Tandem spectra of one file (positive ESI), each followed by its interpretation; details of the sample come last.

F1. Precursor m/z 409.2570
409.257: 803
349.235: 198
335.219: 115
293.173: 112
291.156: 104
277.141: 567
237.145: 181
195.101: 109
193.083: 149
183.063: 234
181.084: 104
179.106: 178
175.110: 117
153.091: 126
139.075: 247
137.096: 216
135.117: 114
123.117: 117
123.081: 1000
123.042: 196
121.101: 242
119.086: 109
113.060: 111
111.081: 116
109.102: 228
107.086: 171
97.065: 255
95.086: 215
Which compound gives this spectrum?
Small ions: 135.117 C10H15+, 123.117 C9H15+, 119.086 C9H11+, 113.060 C6H9O2+, 111.081 C7H11O+, 109.102 C8H13+, 107.086 C8H11+, 97.065 C6H9O+, 95.086 C7H11+. Eluted at 564 s.

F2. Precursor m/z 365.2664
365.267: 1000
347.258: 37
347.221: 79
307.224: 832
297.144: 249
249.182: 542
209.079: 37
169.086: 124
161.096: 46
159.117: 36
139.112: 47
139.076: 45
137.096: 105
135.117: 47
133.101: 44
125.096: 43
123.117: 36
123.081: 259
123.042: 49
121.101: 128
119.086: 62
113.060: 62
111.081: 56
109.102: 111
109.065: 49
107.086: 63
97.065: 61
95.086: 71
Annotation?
Tentative formulas, best first: C20H36F3O2+ (score 0.14, explains 84%). Small ions: 139.112 C9H15O+, 139.076 C8H11O2+, 135.117 C10H15+, 133.101 C10H13+, 125.096 C8H13O+, 119.086 C9H11+, 113.060 C6H9O2+, 111.081 C7H11O+, 109.102 C8H13+, 109.065 C7H9O+, 107.086 C8H11+, 97.065 C6H9O+, 95.086 C7H11+. Eluted at 564 s.

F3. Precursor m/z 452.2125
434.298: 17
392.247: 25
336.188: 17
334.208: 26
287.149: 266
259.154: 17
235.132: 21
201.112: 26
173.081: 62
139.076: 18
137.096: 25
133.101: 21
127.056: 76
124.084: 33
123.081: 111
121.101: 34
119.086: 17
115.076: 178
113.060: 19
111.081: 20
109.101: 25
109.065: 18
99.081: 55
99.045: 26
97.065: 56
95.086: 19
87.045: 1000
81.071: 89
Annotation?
Tentative formulas, best first: C19H34NO11+ (score 0.83, explains 77%). The first would be C19H30O11 as [M+NH4]+. Assuming C19H34NO11+: assigned ions: 287.149 C14H23O6+, 173.081 C8H13O4+, 115.076 C6H11O2+, 99.081 C6H11O+, 97.065 C6H9O+, 87.045 C4H7O2+, 81.071 C6H9+. Eluted at 566 s.

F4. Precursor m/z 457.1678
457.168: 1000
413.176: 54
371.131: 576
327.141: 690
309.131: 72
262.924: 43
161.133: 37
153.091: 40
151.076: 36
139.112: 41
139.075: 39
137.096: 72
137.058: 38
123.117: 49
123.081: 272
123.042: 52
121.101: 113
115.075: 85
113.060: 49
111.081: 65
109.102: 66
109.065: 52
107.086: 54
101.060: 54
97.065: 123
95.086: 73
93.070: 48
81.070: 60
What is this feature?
Tentative formulas, best first: C25H29O6S+ (score 0.24, explains 93%). Small ions: 161.133 C12H17+, 153.091 C9H13O2+, 151.076 C9H11O2+, 139.112 C9H15O+, 123.117 C9H15+, 115.075 C6H11O2+, 113.060 C6H9O2+, 111.081 C7H11O+, 109.102 C8H13+, 109.065 C7H9O+, 107.086 C8H11+, 101.060 C5H9O2+, 97.065 C6H9O+, 95.086 C7H11+, 93.070 C7H9+, 81.070 C6H9+. Eluted at 567 s.

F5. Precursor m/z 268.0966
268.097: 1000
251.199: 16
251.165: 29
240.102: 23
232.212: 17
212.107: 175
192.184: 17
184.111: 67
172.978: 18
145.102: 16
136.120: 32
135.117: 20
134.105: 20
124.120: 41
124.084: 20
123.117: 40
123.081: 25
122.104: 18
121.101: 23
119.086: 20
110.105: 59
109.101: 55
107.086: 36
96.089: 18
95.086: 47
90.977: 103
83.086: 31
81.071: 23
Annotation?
Best ion formula, uncertain: C16H14NO3+. Eluted at 569 s.

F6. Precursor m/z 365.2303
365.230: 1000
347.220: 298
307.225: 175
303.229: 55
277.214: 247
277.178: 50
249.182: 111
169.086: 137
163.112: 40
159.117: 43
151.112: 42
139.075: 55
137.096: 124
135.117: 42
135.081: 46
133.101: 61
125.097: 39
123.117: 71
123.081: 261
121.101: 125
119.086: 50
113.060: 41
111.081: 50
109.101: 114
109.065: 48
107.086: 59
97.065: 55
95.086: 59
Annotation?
Best ion formula, uncertain: C19H34NaO5+. Eluted at 573 s.
Peak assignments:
- 365.230 = C19H34NaO5+ (precursor)
- 347.220 = C19H32NaO4+ (loss of H2O)
- 307.225 = C17H32NaO3+ (loss of C2H2O2)
- 277.214 = C16H30NaO2+ (loss of C3H4O3)
- 277.178 = C15H26NaO3+ (loss of C4H8O2)
- 249.182 = C14H26NaO2+
- 169.086 = C9H13O3+
- 163.112 = C11H15O+
- 159.117 = C12H15+
- 151.112 = C10H15O+
- 139.075 = C8H11O2+
- 135.117 = C10H15+
- 135.081 = C9H11O+
- 133.101 = C10H13+
- 125.097 = C8H13O+
- 123.117 = C9H15+
- 119.086 = C9H11+
- 113.060 = C6H9O2+
- 111.081 = C7H11O+
- 109.101 = C8H13+
- 109.065 = C7H9O+
- 107.086 = C8H11+
- 97.065 = C6H9O+
- 95.086 = C7H11+
Candidates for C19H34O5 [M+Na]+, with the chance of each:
- CCC1OC(=O)CC(O)C(C)C(O)C(C)CCC(=O)C(C)CC1C, p=0.17
- CC1CCCC(O)CCCOC(=O)CC(O)C(C)(C)C(=O)C(C)C1, p=0.08
- CC1CCCOC(=O)CC(O)C(C)C(=O)C(C)C(O)C(C)CCC1, p=0.03
- none of these, p=0.72

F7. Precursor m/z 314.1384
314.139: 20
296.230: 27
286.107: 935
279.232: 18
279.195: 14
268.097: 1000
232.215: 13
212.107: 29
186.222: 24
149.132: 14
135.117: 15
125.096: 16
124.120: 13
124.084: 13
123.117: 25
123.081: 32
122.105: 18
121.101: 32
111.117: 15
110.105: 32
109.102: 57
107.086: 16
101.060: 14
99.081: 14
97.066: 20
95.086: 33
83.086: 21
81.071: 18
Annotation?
Likely Coumarin 314, CCOC(=O)c1cc2cc3c4c(c2oc1=O)CCCN4CCC3 (C18H19NO4, [M+H]+). Likely class: Coumarins and derivatives. Eluted at 574 s.
Peak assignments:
- 314.139 = C18H20NO4+ (precursor)
- 286.107 = C16H16NO4+ (loss of C2H4)
- 268.097 = C16H14NO3+ (loss of C2H6O)
- 109.102 = C8H13+
Candidates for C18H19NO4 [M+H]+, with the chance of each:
- Coumarin 314, CCOC(=O)c1cc2cc3c4c(c2oc1=O)CCCN4CCC3, p=0.80
- none of these, p=0.20

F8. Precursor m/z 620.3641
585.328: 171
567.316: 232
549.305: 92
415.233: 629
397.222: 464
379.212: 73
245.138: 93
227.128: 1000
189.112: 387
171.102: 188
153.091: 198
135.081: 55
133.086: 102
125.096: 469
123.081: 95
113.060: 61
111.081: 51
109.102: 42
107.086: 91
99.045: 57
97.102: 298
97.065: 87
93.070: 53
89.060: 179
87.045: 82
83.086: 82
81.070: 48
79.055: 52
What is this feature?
Best ion formula, uncertain: C30H54NO12+. Eluted at 574 s.
Peak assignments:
- 585.328 = C30H49O11+ (loss of H2O + NH3)
- 567.316 = C30H47O10+ (loss of 2 H2O + NH3)
- 415.233 = C21H35O8+
- 397.222 = C21H33O7+
- 227.128 = C12H19O4+
- 189.112 = C9H17O4+
- 171.102 = C9H15O3+
- 153.091 = C9H13O2+
- 135.081 = C9H11O+
- 133.086 = C6H13O3+
- 125.096 = C8H13O+
- 113.060 = C6H9O2+
- 111.081 = C7H11O+
- 109.102 = C8H13+
- 107.086 = C8H11+
- 99.045 = C5H7O2+
- 97.102 = C7H13+
- 97.065 = C6H9O+
- 93.070 = C7H9+
- 89.060 = C4H9O2+
- 87.045 = C4H7O2+
- 83.086 = C6H11+
- 81.070 = C6H9+
- 79.055 = C6H7+

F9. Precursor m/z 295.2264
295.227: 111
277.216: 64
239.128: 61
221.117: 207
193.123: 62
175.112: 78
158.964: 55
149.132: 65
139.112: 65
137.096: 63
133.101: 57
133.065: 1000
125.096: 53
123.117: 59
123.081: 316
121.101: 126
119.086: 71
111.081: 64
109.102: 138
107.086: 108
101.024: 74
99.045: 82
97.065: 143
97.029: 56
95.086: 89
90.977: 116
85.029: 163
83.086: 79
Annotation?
The ion is C18H31O3+. A better scan would help confirm this. Eluted at 575 s.
Peak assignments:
- 295.227 = C18H31O3+ (precursor)
- 277.216 = C18H29O2+ (loss of H2O)
- 193.123 = C12H17O2+
- 149.132 = C11H17+
- 139.112 = C9H15O+
- 133.101 = C10H13+
- 133.065 = C9H9O+
- 125.096 = C8H13O+
- 123.117 = C9H15+
- 119.086 = C9H11+
- 111.081 = C7H11O+
- 109.102 = C8H13+
- 107.086 = C8H11+
- 101.024 = C4H5O3+
- 99.045 = C5H7O2+
- 97.065 = C6H9O+
- 97.029 = C5H5O2+
- 95.086 = C7H11+
- 85.029 = C4H5O2+
- 83.086 = C6H11+

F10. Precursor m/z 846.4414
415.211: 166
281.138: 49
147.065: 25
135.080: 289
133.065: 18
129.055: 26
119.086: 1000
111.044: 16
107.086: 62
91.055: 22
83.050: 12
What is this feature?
Small ions: 135.080 C9H11O+, 119.086 C9H11+, 107.086 C8H11+. Eluted at 577 s.

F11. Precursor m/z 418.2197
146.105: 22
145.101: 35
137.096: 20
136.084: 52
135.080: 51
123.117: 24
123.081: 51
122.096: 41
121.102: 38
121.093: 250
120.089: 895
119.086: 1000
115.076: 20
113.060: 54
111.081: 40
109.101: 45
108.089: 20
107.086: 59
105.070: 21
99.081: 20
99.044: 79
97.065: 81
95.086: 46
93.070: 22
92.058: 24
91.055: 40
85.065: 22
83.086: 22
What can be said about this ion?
Small ions: 135.080 C9H11O+, 119.086 C9H11+, 113.060 C6H9O2+, 107.086 C8H11+, 99.044 C5H7O2+, 97.065 C6H9O+. Eluted at 578 s.

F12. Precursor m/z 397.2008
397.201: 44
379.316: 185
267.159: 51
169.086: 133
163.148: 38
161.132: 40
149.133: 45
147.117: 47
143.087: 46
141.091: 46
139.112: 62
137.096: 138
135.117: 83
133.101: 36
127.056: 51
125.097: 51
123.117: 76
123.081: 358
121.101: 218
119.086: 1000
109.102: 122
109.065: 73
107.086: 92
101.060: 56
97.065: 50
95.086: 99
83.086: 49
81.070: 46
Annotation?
Tentative formulas, best first: C24H29O5+ (score 0.89, explains 90%). Assuming C24H29O5+: fragments: 267.159 C15H23O4+, 169.086 C9H13O3+, 161.132 C12H17+, 149.133 C11H17+, 147.117 C11H15+, 141.091 C8H13O2+, 139.112 C9H15O+, 135.117 C10H15+, 125.097 C8H13O+, 123.117 C9H15+, 119.086 C9H11+, 109.102 C8H13+, 109.065 C7H9O+, 107.086 C8H11+, 101.060 C5H9O2+, 97.065 C6H9O+, 95.086 C7H11+, 83.086 C6H11+, 81.070 C6H9+. Eluted at 584 s.

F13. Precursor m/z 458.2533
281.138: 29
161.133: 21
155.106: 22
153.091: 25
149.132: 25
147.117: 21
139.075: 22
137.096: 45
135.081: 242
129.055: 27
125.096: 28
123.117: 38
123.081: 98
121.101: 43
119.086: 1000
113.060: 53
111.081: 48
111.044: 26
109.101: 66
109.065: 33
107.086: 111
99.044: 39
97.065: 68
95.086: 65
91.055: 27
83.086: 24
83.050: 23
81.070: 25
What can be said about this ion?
The ion is C26H36NO6+. A better scan would help confirm this. Eluted at 584 s.
Peak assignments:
- 135.081 = C9H11O+
- 119.086 = C9H11+
- 113.060 = C6H9O2+
- 111.081 = C7H11O+
- 109.101 = C8H13+
- 107.086 = C8H11+
- 97.065 = C6H9O+
- 95.086 = C7H11+

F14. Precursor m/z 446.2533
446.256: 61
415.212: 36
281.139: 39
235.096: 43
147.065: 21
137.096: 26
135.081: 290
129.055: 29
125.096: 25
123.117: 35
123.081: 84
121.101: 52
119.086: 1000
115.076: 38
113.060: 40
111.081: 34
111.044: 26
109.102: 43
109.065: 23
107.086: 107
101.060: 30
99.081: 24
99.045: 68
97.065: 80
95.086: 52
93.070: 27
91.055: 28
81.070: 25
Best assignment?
C25H36NO6+; most likely C25H32O6 as [M+NH4]+. No structure assigned. Eluted at 584 s.
Peak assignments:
- 446.256 = C25H36NO6+ (precursor)
- 235.096 = C13H15O4+
- 135.081 = C9H11O+
- 119.086 = C9H11+
- 113.060 = C6H9O2+
- 109.102 = C8H13+
- 107.086 = C8H11+
- 99.045 = C5H7O2+
- 97.065 = C6H9O+
- 95.086 = C7H11+
Candidates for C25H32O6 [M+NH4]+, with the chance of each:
- Cc1ccc(C2OC(C(O)CO)C3OC(c4ccc(C)c(C)c4)OC(C)C3O2)cc1C, p=0.13
- Cc1ccc(C2OC3COC(c4ccc(C(C)C)cc4)OC3C(C(O)CO)O2)cc1C, p=0.09
- Cc1ccc(C2OCC3OC(c4ccc(C(C)C)cc4)OC(C(O)CO)C3O2)cc1C, p=0.05
- none of these, p=0.73

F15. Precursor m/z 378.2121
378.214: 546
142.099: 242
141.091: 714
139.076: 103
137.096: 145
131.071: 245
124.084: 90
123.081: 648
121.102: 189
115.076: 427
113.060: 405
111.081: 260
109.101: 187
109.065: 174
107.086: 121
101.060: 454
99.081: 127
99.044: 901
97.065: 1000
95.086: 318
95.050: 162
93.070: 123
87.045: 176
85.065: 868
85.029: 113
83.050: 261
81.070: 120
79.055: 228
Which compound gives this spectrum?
Best ion formula, uncertain: C17H32NO8+. Eluted at 590 s.
Peak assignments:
- 378.214 = C17H32NO8+ (precursor)
- 141.091 = C8H13O2+
- 139.076 = C8H11O2+
- 131.071 = C6H11O3+
- 115.076 = C6H11O2+
- 113.060 = C6H9O2+
- 111.081 = C7H11O+
- 109.101 = C8H13+
- 109.065 = C7H9O+
- 107.086 = C8H11+
- 101.060 = C5H9O2+
- 99.081 = C6H11O+
- 99.044 = C5H7O2+
- 97.065 = C6H9O+
- 95.086 = C7H11+
- 95.050 = C6H7O+
- 93.070 = C7H9+
- 87.045 = C4H7O2+
- 85.065 = C5H9O+
- 85.029 = C4H5O2+
- 83.050 = C5H7O+
- 81.070 = C6H9+
- 79.055 = C6H7+

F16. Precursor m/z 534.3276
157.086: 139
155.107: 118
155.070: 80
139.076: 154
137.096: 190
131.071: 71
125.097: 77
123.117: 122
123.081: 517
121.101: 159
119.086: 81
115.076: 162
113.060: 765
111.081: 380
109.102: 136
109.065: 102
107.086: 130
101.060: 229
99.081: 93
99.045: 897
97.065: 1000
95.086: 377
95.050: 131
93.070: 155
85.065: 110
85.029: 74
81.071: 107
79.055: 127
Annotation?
Tentative formulas, best first: C26H48NO10+ (score 0.71, explains 96%); C27H52NO5S2+ (score 0.11, explains 96%). The first would be C26H44O10 as [M+NH4]+. Assuming C26H48NO10+: main product ions: 157.086 C8H13O3+, 155.107 C9H15O2+, 155.070 C8H11O3+, 139.076 C8H11O2+, 131.071 C6H11O3+, 125.097 C8H13O+, 123.117 C9H15+, 119.086 C9H11+, 115.076 C6H11O2+, 113.060 C6H9O2+, 111.081 C7H11O+, 109.102 C8H13+, 109.065 C7H9O+, 107.086 C8H11+, 101.060 C5H9O2+, 99.081 C6H11O+, 99.045 C5H7O2+, 97.065 C6H9O+, 95.086 C7H11+, 95.050 C6H7O+, 93.070 C7H9+, 85.065 C5H9O+, 85.029 C4H5O2+, 81.071 C6H9+, 79.055 C6H7+. Eluted at 591 s.

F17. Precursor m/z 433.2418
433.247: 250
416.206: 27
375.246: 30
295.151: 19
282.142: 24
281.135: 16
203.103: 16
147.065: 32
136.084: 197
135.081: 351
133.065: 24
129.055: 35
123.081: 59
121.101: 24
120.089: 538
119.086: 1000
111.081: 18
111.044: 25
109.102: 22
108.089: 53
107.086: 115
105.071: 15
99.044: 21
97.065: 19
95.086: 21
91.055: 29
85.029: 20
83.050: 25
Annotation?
Small ions: 135.081 C9H11O+, 119.086 C9H11+, 107.086 C8H11+. Eluted at 591 s.

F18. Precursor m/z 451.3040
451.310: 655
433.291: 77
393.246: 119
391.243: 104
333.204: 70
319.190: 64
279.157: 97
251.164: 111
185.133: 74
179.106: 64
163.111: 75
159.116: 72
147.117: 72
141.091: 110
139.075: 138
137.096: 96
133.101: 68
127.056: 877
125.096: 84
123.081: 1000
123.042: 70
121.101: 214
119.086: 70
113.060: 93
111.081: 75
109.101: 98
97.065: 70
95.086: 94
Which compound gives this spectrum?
Small ions: 147.117 C11H15+, 133.101 C10H13+, 125.096 C8H13O+, 119.086 C9H11+, 113.060 C6H9O2+, 111.081 C7H11O+, 109.101 C8H13+, 97.065 C6H9O+, 95.086 C7H11+. Eluted at 592 s.

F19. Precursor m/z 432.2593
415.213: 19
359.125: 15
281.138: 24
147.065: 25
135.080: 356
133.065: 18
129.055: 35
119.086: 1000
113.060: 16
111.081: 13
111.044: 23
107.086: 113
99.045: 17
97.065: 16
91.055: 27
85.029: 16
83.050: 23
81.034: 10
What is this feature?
Best ion formula, uncertain: C21H38NO8+. Another ion of the same compound would help confirm this. Eluted at 592 s.
Peak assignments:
- 135.080 = C9H11O+
- 119.086 = C9H11+
- 107.086 = C8H11+

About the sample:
Source given for the study: environmental samples
MS platform: Q Exactive
Method: positive mode
Project: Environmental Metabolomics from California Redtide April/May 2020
